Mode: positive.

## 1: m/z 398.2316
(84.0442 23.5%) "C4H6NO+";(102.0548 26.6%) "C4H8NO2+";(152.0338 39.1%) "C7H6NO3+";(159.1165 16.7%) "C12H15+";(170.0444 41.9%) "C7H8NO4+";(173.1321 32.4%) "C13H17+";(188.0549 100.0%);(199.1477 13.8%) "C15H19+";(201.1633 17.3%) "C15H21+";(227.1788 16.7%) "C17H23+";(229.1945 42.4%) "C17H25+";(370.2368 22.3%) "C23H32NO3+ (loss of CO)";(380.2208 16.3%) "C24H30NO3+ (loss of H2O)";(398.2313 39.8%) "C24H32NO4+ (precursor)"
Annotation?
Ion C24H32NO4+, likely [M+H]+ of C24H31NO4; structure open. Confidence 0.93. tR 6.3 min.
Possible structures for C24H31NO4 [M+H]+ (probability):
Altercrasin E, CC=CC1C=C2C=CC3CC(C)CCC3C2(C)C(=O)C12C(=O)NC(C(C)O)C2=O 15%
CC=CC=CC1C=CC2CC(C)C=CC2C1(C)C(O)=C1C(=O)NC(C(C)O)C1=O (in silico) 10%
none of these 75%

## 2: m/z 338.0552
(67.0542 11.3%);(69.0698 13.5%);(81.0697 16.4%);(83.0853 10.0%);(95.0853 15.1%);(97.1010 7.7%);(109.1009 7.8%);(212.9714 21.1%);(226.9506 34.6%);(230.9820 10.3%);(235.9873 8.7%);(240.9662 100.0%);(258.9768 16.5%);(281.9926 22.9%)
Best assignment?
Likely inorganic or metal-containing ion. Confidence 0.80. tR 6.5 min.

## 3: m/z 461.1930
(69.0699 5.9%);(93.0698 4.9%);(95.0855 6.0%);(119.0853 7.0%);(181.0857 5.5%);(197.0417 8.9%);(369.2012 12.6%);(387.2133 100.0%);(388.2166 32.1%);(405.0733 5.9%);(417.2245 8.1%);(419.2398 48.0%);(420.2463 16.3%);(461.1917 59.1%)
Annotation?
Best ion formula, uncertain: C26H30NaO6+. This scan alone may not settle the call. Some main peaks are unassigned, so the spectrum may be mixed. tR 6.2 min.

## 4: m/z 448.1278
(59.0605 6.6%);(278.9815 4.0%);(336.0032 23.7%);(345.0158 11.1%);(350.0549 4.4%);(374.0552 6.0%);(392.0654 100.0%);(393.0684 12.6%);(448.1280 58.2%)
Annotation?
Likely metal adduct ion. Confidence 0.50. tR 6.4 min.

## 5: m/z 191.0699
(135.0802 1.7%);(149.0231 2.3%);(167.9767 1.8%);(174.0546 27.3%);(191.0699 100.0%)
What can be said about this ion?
Composition C11H11O3+; not identified further. This scan alone may not settle the call. tR 6.3 min.

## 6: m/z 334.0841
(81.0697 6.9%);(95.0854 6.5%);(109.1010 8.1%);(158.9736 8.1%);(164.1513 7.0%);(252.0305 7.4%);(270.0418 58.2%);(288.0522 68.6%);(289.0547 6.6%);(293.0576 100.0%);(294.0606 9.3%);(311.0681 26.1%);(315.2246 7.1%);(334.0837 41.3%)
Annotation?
Fragments with one fitting formula: 109.1010 C8H13+, 95.0854 C7H11+, 81.0697 C6H9+. tR 6.2 min.

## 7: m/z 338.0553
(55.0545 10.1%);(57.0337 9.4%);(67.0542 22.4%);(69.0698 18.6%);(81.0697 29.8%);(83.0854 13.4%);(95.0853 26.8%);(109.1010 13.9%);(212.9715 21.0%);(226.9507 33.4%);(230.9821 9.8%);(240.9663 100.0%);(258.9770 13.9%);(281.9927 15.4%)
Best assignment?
Likely inorganic or metal-containing ion. This scan alone may not settle the call. Confidence 0.78. tR 6.2 min.

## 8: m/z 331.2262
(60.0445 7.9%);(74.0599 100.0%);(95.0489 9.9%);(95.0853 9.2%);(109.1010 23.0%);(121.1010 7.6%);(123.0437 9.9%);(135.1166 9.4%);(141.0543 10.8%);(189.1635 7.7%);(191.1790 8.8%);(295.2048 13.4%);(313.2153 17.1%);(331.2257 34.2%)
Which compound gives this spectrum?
Ion C21H31O3+, likely [M+H]+ of C21H30O3; structure open. Some main peaks are unassigned, so the spectrum may be mixed. tR 6.3 min.

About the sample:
Organism: Alternaria
Acquired on: Q Exactive
Preparation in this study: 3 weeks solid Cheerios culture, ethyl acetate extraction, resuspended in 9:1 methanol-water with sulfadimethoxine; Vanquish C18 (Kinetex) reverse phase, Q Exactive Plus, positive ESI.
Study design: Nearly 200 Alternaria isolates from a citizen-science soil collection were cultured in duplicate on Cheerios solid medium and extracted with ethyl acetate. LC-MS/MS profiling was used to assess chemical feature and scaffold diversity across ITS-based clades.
Extract: ethyl acetate
Material: fungal culture extract
Method: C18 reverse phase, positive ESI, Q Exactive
Time: 3 weeks
Data set: Chemical and Genetic Fungal Diversity
Tags: LCMS, ALTERNARIA
MassIVE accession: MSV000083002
